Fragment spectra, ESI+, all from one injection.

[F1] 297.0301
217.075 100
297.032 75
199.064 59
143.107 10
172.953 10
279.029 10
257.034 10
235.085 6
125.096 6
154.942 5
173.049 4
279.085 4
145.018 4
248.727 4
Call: No formula scored well. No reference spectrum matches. tR 0.7 min.

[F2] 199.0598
140.047 100 C7H8O3+•
95.049 28 C6H7O+
155.070 23 C8H11O3+ (loss of CO2)
123.044 17 C7H7O2+ (loss of C2H4O3)
149.023 13 C8H5O3+ (loss of CH6O2)
181.050 10 C9H9O4+ (loss of H2O)
199.062 10 precursor
141.055 7 C7H9O3+ (loss of C2H2O2)
109.065 5 C7H9O+ (loss of C2H2O4)
139.075 5
153.091 5
153.055 5 C8H9O3+ (loss of CH2O2)
181.085 5
111.080 4 C7H11O+ (loss of C2O4)
Call: [M+H]+ of C9H10O5, probably Syringic acid, COc1cc(C(=O)O)cc(OC)c1O. tR 0.7 min.
Candidates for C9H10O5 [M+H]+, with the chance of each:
- Syringic acid, COc1cc(C(=O)O)cc(OC)c1O: 0.79
- other: 0.21

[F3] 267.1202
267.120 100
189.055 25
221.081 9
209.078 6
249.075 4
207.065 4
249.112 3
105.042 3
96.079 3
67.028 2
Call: Tentative composition C12H20NaO5+. This scan alone may not settle the call. tR 0.7 min.

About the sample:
Sample origin: Homo sapiens
Mass spectrometer: Q Exactive
Preparation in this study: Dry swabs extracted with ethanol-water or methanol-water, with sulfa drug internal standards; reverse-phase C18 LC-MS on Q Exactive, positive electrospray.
Sample metadata: treatment: bacteriophage therapy with antibiotics; clinical group: Staphylococcus aureus device infection; method: C18 reverse phase, positive ESI, Q Exactive; extract: ethanol-water (1:1); material: nasal cavity swab
Project: Bacteriophage
Accession: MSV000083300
